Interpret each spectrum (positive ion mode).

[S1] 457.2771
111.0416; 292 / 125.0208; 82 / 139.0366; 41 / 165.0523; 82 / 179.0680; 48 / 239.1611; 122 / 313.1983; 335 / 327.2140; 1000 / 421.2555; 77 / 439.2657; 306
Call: Losses from the precursor: H2O to 439.2657. Formula candidates: C22H42NaO8+ 0.26. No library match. Observed at 4.2 min.

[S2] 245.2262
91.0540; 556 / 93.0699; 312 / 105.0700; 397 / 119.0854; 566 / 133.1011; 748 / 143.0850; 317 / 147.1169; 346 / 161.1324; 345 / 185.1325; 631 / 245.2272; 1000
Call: Small ions: 119.0854 C9H11+, 105.0700 C8H9+, 93.0699 C7H9+, 91.0540 C7H7+. Commonly read as 91.0540 (benzyl or tropylium), though other structures fit. Formula: undetermined. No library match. Observed at 4.3 min.

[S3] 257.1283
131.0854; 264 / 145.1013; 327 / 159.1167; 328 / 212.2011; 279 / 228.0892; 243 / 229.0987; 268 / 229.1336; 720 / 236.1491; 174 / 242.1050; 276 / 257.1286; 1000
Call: Tentative composition C15H17N2O2+. Observed at 4.3 min.
Peak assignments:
257.1286 precursor
242.1050 C14H14N2O2+•
229.1336 C14H17N2O+ (loss of CO)
228.0892 C13H12N2O2+•
159.1167 C12H15+ (loss of C3H2N2O2)

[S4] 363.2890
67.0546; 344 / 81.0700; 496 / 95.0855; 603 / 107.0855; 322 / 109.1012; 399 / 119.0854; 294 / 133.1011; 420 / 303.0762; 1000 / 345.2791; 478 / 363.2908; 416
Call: The ion is C23H39O3+. Observed at 4.4 min.
Peak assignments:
363.2908 precursor
345.2791 C23H37O2+ (loss of H2O)
119.0854 C9H11+
109.1012 C8H13+
107.0855 C8H11+
95.0855 C7H11+
81.0700 C6H9+
67.0546 C5H7+

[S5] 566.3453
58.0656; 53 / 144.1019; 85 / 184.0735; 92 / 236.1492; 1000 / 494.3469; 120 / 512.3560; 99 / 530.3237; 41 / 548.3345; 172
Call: Losses from the precursor: H2O to 548.3345. Small ions: 144.1019 C7H14NO2+. Formula candidates: C32H49NNaO6+ 0.18. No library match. Observed at 4.4 min.

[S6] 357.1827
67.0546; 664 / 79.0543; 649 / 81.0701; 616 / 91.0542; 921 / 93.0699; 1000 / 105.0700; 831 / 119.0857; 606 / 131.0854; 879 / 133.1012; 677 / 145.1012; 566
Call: Small ions: 119.0857 C9H11+, 105.0700 C8H9+, 93.0699 C7H9+, 91.0542 C7H7+, 81.0701 C6H9+, 79.0543 C6H7+, 67.0546 C5H7+. Commonly read as 91.0542 (benzyl or tropylium), though other structures fit. Formula candidates: C18H30O5P+ 0.42; C19H30ClO4+ 0.09. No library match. Observed at 4.5 min.

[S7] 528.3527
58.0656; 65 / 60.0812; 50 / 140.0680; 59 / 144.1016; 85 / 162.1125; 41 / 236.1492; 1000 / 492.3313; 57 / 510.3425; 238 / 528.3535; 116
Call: Tentatively the lipid LDGTS 18:3;O2 (C28H49NO8, [M+H]+). Observed at 4.5 min.
Peak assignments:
528.3535 precursor
510.3425 C28H48NO7+ (loss of H2O)
492.3313 C28H46NO6+ (loss of 2 H2O)
236.1492 C10H22NO5+
162.1125 C7H16NO3+
144.1016 C7H14NO2+
60.0812 C3H10N+
58.0656 C3H8N+

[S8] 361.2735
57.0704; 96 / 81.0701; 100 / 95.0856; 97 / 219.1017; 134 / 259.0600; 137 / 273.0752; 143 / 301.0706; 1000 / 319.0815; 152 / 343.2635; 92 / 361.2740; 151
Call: Tentative composition C23H37O3+. Much of the strong signal is not assigned to this ion. Observed at 4.5 min.

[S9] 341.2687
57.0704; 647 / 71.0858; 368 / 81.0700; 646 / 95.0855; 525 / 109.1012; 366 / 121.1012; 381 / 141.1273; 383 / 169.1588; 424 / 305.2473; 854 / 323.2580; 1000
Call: Tentatively the lipid FA 20:2;O2 (C20H36O4, [M+H]+). Observed at 4.5 min.
Peak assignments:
323.2580 C20H35O3+ (loss of H2O)
305.2473 C20H33O2+ (loss of 2 H2O)
169.1588 C11H21O+
141.1273 C9H17O+
109.1012 C8H13+
95.0855 C7H11+
81.0700 C6H9+
71.0858 C5H11+
57.0704 C4H9+

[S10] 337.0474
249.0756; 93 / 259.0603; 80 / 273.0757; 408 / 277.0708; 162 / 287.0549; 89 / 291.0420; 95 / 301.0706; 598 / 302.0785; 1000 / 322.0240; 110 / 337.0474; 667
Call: C16H14ClO6+; most likely C16H13ClO6 as [M+H]+. No structure assigned. Observed at 4.5 min.
Peak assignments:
337.0474 precursor
322.0240 C15H11ClO6+•
302.0785 C16H14O6+•
301.0706 C16H13O6+ (loss of HCl)
291.0420 C15H12ClO4+ (loss of CH2O2)
287.0549 C15H11O6+ (loss of CH3Cl)
277.0708 C14H13O6+ (loss of C2HCl)
273.0757 C15H13O5+ (loss of CHClO)
259.0603 C14H11O5+ (loss of C2H3ClO)
249.0756 C13H13O5+ (loss of C3HClO)

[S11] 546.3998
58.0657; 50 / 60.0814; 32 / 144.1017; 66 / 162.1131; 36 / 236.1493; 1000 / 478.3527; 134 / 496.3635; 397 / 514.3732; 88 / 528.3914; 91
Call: Formula candidates: C29H56NO8+ 0.94. If right, neutral C29H55NO8, [M+H]+. If C29H56NO8+: fragment formulas: 514.3732 C28H52NO7+, 496.3635 C28H50NO6+, 478.3527 C28H48NO5+, 236.1493 C10H22NO5+, 144.1017 C7H14NO2+, 58.0657 C3H8N+. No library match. Observed at 4.5 min.

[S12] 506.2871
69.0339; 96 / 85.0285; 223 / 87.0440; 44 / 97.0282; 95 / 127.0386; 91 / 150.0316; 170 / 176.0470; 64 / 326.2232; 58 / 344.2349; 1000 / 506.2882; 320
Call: Losses from the precursor: C6H10O5 to 344.2349. Small ions: 127.0386 C6H7O3+, 97.0282 C5H5O2+, 85.0285 C4H5O2+, 69.0339 C4H5O+. Formula candidates: C24H45NO8P+ 0.45. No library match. Observed at 4.6 min.

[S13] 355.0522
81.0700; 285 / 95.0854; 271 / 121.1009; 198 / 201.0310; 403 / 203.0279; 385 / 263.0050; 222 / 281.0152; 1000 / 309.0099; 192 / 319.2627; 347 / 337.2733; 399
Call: Losses from the precursor: C2H6O to 309.0099. Small ions: 95.0854 C7H11+, 81.0700 C6H9+. Formula: undetermined. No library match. Observed at 4.6 min.

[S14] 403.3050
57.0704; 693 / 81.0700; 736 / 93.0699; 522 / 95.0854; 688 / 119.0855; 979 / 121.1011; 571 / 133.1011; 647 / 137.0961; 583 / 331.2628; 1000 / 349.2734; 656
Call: Tentatively the lipid FA 22:1;O4 (C22H42O6, [M+H]+). Observed at 4.7 min.
Peak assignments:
349.2734 C22H37O3+ (loss of 3 H2O)
331.2628 C22H35O2+ (loss of H8O4)
137.0961 C9H13O+
119.0855 C9H11+
95.0854 C7H11+
93.0699 C7H9+
81.0700 C6H9+
57.0704 C4H9+

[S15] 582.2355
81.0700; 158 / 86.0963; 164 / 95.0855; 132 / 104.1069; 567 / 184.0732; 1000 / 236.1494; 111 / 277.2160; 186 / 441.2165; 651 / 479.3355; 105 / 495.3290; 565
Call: Losses from the precursor: C2H8NO4P to 441.2165. Small ions: 104.1069 C5H14NO+, 95.0855 C7H11+, 86.0963 C5H12N+, 81.0700 C6H9+. Commonly read as 104.1069 (choline), though other structures fit. Formula: undetermined. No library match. Observed at 4.8 min.

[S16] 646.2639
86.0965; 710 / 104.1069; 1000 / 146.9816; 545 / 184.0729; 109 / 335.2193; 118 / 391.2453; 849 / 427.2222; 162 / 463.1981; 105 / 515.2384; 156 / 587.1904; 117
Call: Tentative composition C36H40NO10+. Another ion of the same compound would help confirm this. Observed at 4.8 min.
Peak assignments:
587.1904 C33H31O10+ (loss of C3H9N)
463.1981 C27H29NO6+•
184.0729 C9H12O4+•
104.1069 C5H14NO+
86.0965 C5H12N+

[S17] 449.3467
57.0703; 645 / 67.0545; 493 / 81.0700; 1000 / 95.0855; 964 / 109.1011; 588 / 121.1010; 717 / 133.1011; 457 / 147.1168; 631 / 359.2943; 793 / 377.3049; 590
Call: Formula candidates: C24H49O7+ 0.87. If right, neutral C24H48O7, [M+H]+. If C24H49O7+: fragments: 377.3049 C24H41O3+, 359.2943 C24H39O2+, 109.1011 C8H13+, 95.0855 C7H11+, 81.0700 C6H9+, 67.0545 C5H7+, 57.0703 C4H9+. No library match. Observed at 4.8 min.

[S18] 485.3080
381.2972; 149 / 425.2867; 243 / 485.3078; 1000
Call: Tentative composition C24H46NaO8+. Observed at 4.8 min.
Peak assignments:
485.3078 precursor
425.2867 C22H42NaO6+ (loss of C2H4O2)
381.2972 C21H42NaO4+

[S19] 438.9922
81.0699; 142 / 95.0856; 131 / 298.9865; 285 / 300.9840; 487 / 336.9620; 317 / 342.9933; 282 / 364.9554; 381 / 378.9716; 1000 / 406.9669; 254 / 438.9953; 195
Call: Losses from the precursor: CH4O to 406.9669, C2H4O2 to 378.9716. Small ions: 95.0856 C7H11+, 81.0699 C6H9+. Formula: undetermined. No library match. Observed at 4.9 min.

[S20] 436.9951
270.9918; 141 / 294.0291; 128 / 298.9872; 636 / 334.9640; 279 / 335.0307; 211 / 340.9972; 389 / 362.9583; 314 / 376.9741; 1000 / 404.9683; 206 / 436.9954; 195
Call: Losses from the precursor: CH4O to 404.9683, C2H4O2 to 376.9741. Formula candidates: C9H11N4NaO13P+ 0.37. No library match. Observed at 4.9 min.

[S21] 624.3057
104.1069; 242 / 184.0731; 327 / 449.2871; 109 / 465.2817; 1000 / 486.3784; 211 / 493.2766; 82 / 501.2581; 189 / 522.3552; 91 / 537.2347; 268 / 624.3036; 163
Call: Small ions: 104.1069 C5H14NO+. Commonly read as 104.1069 (choline), though other structures fit. Formula: undetermined. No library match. Observed at 5.0 min.

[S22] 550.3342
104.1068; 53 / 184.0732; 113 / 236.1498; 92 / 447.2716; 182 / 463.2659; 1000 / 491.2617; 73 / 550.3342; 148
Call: Tentatively the lipid LDGTS 18:3;O2 (C28H49NO8, [M+Na]+). Another ion of the same compound would help confirm this. Observed at 5.1 min.
Peak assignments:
550.3342 precursor
491.2617 C25H40NaO8+ (loss of C3H9N)
463.2659 C24H40NaO7+ (loss of C4H9NO)
447.2716 C24H40NaO6+
236.1498 C10H22NO5+
184.0732 C10H11NNaO+
104.1068 C5H14NO+

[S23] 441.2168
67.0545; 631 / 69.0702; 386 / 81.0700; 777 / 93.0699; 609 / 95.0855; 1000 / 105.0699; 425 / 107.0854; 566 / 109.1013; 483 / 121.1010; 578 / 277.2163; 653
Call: Small ions: 109.1013 C8H13+, 107.0854 C8H11+, 105.0699 C8H9+, 95.0855 C7H11+, 93.0699 C7H9+, 81.0700 C6H9+, 69.0702 C5H9+, 67.0545 C5H7+. Formula: undetermined. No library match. Observed at 5.1 min.

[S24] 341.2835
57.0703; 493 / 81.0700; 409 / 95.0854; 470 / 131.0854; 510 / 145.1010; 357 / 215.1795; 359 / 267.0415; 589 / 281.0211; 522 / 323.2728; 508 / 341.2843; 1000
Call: The ion is C24H37O+. A better scan would help confirm this. Observed at 5.1 min.
Peak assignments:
341.2843 precursor
323.2728 C24H35+ (loss of H2O)
215.1795 C16H23+
95.0854 C7H11+
81.0700 C6H9+
57.0703 C4H9+

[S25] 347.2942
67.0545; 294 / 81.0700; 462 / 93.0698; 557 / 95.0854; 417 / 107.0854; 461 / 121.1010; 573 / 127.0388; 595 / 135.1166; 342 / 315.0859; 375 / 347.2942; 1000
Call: The ion is C23H39O2+. Observed at 5.2 min.
Peak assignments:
347.2942 precursor
107.0854 C8H11+
95.0854 C7H11+
93.0698 C7H9+
81.0700 C6H9+
67.0545 C5H7+

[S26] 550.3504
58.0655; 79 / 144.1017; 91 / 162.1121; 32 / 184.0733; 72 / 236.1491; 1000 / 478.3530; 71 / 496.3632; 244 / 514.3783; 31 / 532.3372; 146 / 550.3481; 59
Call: Small ions: 144.1017 C7H14NO2+, 58.0655 C3H8N+. Formula: undetermined. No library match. Observed at 5.3 min.

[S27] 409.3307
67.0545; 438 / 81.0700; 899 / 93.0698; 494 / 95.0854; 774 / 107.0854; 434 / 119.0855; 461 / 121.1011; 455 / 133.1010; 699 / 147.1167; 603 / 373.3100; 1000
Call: Tentatively the lipid MG 22:3 (C25H44O4, [M+H]+). Observed at 5.4 min.
Peak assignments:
373.3100 C25H41O2+ (loss of 2 H2O)
119.0855 C9H11+
107.0854 C8H11+
95.0854 C7H11+
93.0698 C7H9+
81.0700 C6H9+
67.0545 C5H7+

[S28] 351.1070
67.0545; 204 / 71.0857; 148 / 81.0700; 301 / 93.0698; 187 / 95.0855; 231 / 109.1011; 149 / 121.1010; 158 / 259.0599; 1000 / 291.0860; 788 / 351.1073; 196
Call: C17H19O8+; most likely C17H18O8 as [M+H]+. No structure assigned. Observed at 5.4 min.
Peak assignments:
351.1073 precursor
291.0860 C15H15O6+ (loss of C2H4O2)
259.0599 C14H11O5+ (loss of C3H8O3)
109.1011 C8H13+
95.0855 C7H11+
93.0698 C7H9+
81.0700 C6H9+
71.0857 C5H11+
67.0545 C5H7+

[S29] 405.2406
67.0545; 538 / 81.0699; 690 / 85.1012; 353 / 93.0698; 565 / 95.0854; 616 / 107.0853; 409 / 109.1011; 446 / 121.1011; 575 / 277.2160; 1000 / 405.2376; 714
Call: Small ions: 109.1011 C8H13+, 107.0853 C8H11+, 95.0854 C7H11+, 93.0698 C7H9+, 85.1012 C6H13+, 81.0699 C6H9+, 67.0545 C5H7+. Formula: undetermined. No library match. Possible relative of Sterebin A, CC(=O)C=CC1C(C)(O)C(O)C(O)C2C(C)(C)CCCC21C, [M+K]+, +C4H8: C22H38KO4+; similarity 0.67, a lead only. Observed at 5.5 min.

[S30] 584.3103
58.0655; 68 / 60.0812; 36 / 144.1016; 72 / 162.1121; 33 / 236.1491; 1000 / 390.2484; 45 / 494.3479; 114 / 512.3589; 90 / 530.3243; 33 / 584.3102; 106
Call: Small ions: 144.1016 C7H14NO2+, 58.0655 C3H8N+. Formula candidates: C28H52KNO7P+ 0.43. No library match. Observed at 5.5 min.

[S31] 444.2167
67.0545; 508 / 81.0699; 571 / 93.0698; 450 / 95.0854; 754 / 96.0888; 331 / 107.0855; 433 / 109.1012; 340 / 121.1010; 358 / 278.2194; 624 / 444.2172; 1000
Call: Small ions: 109.1012 C8H13+, 107.0855 C8H11+, 95.0854 C7H11+, 93.0698 C7H9+, 81.0699 C6H9+, 67.0545 C5H7+. Formula: undetermined. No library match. Observed at 5.5 min.

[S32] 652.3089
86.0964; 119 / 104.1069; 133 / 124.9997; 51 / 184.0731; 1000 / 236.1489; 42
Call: Formula candidates: C29H51NO13P+ 0.58; C34H47NNaO10+ 0.34. If C29H51NO13P+: fragments: 236.1489 C10H22NO5+, 184.0731 C5H15NO4P+, 124.9997 C2H6O4P+, 104.1069 C5H14NO+, 86.0964 C5H12N+. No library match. Observed at 5.5 min.

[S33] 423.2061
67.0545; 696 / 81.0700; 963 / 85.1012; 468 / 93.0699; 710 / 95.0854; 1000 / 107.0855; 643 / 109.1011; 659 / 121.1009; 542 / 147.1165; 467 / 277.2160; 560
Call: Small ions: 109.1011 C8H13+, 107.0855 C8H11+, 95.0854 C7H11+, 93.0699 C7H9+, 85.1012 C6H13+, 81.0700 C6H9+, 67.0545 C5H7+. Formula candidates: C20H31N4O4S+ 0.20; C19H37O6P2+ 0.13. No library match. Observed at 5.5 min.

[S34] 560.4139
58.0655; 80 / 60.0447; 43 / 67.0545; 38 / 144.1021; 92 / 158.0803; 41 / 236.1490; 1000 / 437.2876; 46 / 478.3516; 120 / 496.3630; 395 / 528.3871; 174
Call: Losses from the precursor: CH4O to 528.3871. Small ions: 144.1021 C7H14NO2+, 58.0655 C3H8N+. Formula candidates: C30H58NO8+ 0.10. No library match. Observed at 5.5 min.

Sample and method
Source given for the study: environmental samples
Mass spectrometer: Q Exactive
Study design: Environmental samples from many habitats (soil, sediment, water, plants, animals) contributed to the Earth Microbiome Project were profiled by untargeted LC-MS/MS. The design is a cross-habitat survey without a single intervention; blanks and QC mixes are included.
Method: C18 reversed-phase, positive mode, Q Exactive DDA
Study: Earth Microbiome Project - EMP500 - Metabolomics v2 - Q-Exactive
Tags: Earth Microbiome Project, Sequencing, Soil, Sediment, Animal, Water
